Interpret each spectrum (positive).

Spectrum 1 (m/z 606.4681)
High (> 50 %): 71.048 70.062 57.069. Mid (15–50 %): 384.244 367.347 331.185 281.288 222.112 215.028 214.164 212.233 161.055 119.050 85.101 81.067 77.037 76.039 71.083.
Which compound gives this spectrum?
Fragments with one fitting formula: 85.101 C6H13+, 76.039 C2H6NO2+, 57.069 C4H9+. Elutes at 3.3 min.

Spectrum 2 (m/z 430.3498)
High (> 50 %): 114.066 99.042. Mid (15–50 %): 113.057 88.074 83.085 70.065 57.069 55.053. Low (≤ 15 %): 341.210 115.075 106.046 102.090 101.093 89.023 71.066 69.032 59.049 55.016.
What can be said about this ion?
Ranked ion formulas (unconfirmed): C24H48NO5+, score 0.74. If C24H48NO5+: fragment formulas: 115.075 C6H11O2+, 99.042 C5H7O2+, 89.023 C3H5O3+, 83.085 C6H11+, 69.032 C4H5O+, 59.049 C3H7O+, 57.069 C4H9+, 55.053 C4H7+, 55.016 C3H3O+. Elutes at 2.4 min.

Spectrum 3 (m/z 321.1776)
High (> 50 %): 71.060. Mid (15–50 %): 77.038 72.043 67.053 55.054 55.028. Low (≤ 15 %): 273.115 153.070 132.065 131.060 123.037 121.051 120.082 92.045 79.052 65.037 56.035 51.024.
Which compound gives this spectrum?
Fragments with one fitting formula: 132.065 C5H10NO3+, 77.038 C6H5+, 72.043 C3H6NO+, 71.060 C3H7N2+, 55.054 C4H7+, 55.028 C2H3N2+, 51.024 C4H3+. Elutes at 1.2 min.

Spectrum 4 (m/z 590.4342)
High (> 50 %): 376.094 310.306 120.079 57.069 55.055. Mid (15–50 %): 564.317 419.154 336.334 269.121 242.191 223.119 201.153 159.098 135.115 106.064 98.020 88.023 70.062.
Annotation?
Fragments with one fitting formula: 57.069 C4H9+, 55.055 C4H7+. Elutes at 3.2 min.

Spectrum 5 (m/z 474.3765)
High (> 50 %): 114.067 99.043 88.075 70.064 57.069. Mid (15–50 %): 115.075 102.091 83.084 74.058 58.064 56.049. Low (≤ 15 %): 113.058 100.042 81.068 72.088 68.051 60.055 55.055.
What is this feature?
Fragments with one fitting formula: 88.075 C4H10NO+, 83.084 C6H11+, 70.064 C4H8N+, 68.051 C4H6N+, 58.064 C3H8N+, 57.069 C4H9+, 56.049 C3H6N+, 55.055 C4H7+. Elutes at 2.4 min.

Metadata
Source: Antarctic bacteria
Mass spectrometer: Agilent QTOF
Preparation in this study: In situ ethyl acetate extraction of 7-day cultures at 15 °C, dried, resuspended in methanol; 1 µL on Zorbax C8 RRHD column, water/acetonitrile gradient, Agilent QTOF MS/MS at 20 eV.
Sample: treatment: sodium nitroprusside (SNP); medium: ISP4
Project: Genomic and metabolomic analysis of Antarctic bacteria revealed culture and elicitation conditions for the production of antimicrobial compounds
Keywords: Metabolome, Antarctic, Bacteria
